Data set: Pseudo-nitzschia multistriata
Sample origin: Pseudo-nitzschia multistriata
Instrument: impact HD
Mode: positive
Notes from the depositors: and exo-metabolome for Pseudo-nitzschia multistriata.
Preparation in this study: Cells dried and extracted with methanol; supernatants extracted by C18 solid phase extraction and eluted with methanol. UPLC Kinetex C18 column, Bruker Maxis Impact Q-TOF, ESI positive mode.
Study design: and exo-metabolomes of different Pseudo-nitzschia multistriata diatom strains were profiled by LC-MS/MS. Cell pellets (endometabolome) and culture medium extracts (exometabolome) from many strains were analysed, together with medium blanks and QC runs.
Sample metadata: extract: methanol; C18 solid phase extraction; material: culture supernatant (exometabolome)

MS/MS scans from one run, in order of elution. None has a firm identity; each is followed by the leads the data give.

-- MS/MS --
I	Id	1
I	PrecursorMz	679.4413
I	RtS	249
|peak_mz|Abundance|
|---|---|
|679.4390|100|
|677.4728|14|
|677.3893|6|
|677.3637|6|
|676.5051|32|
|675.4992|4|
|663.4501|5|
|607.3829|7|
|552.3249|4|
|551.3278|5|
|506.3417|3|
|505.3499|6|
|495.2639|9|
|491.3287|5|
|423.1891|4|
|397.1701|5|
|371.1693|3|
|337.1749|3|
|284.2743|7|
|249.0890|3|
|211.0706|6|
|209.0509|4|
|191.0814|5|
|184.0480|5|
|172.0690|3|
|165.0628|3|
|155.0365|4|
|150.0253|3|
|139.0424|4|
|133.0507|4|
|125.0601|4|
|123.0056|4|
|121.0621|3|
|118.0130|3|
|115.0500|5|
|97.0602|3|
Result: Small ions: 133.0507 C6H5N4+, 125.0601 C7H9O2+, 115.0500 C4H7N2O2+. No formula scored well. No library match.

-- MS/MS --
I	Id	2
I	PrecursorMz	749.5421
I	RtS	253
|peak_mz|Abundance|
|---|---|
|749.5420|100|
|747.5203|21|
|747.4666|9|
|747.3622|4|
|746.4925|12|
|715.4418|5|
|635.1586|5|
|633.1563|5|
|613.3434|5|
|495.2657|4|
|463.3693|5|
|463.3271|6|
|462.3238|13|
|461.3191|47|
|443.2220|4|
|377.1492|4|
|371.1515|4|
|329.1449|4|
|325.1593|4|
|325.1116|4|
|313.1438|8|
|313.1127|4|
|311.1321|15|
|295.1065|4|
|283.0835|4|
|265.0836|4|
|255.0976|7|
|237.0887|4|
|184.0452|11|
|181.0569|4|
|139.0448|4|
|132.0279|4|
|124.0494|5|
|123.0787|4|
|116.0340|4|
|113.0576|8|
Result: Small ions: 116.0340 C4H6NO3+. No formula scored well. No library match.

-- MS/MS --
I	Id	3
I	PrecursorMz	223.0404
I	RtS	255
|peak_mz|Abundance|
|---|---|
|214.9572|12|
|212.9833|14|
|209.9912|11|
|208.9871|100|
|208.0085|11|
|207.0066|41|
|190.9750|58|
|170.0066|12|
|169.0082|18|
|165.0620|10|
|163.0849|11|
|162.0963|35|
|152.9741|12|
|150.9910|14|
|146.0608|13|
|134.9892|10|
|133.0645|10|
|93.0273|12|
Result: Reads as inorganic or metal-containing ion. This scan alone may not settle the call. Confidence 0.78.

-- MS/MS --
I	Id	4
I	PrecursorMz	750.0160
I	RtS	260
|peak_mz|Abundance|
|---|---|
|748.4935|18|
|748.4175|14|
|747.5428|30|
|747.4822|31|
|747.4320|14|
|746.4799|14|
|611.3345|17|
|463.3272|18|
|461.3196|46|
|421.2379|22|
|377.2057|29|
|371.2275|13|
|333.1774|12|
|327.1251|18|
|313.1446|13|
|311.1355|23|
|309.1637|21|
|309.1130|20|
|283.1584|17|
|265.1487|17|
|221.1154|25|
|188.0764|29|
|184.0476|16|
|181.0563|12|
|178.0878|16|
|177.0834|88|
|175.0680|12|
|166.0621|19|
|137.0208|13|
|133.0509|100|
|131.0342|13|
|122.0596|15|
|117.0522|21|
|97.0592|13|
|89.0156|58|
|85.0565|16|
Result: Small ions: 133.0509 C6H5N4+, 131.0342 C5H7O4+, 122.0596 C7H8NO+. No formula scored well. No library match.

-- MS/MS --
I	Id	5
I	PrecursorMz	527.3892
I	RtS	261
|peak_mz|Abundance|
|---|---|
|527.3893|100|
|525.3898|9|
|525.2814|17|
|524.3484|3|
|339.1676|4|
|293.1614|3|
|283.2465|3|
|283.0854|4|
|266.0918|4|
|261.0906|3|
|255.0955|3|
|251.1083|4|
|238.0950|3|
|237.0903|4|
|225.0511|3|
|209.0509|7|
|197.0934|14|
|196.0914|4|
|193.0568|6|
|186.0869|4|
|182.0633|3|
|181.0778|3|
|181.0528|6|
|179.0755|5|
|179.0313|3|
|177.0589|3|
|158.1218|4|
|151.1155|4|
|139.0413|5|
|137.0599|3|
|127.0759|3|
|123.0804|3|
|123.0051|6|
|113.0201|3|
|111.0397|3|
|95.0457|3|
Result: Small ions: 137.0599 C8H9O2+, 127.0759 C7H11O2+, 123.0804 C8H11O+. No formula scored well. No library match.

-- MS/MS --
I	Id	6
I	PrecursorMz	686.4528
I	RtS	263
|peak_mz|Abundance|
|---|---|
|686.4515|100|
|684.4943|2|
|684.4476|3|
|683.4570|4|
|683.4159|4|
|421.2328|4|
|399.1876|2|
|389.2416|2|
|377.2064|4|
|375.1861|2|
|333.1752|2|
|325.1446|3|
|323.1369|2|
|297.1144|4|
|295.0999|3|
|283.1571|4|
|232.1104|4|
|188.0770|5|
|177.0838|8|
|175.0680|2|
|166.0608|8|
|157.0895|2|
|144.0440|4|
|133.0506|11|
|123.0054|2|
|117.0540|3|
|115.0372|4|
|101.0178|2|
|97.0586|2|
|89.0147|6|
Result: Small ions: 144.0440 C9H6NO+, 133.0506 C6H5N4+. No formula scored well. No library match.

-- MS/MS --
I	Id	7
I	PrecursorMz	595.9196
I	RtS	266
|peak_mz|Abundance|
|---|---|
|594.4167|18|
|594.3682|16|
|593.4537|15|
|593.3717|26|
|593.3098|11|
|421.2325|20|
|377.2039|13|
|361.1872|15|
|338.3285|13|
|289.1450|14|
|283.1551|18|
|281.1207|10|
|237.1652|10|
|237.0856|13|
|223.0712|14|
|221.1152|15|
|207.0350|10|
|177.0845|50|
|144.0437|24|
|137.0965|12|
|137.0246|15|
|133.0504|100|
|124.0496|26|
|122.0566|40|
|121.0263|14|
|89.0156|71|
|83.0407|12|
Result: Small ions: 137.0965 C9H13O+, 133.0504 C6H5N4+. No formula scored well. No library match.

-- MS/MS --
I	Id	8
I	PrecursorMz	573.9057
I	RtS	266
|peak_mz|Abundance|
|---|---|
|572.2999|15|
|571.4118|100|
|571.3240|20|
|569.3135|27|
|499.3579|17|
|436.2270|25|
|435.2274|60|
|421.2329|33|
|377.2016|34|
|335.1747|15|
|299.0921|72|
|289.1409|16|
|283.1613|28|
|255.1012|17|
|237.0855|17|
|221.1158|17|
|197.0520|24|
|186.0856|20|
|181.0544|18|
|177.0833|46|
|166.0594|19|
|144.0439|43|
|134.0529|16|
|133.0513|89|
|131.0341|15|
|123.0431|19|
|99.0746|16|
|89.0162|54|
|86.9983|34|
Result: Small ions: 133.0513 C6H5N4+, 131.0341 C5H7O4+. No formula scored well. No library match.
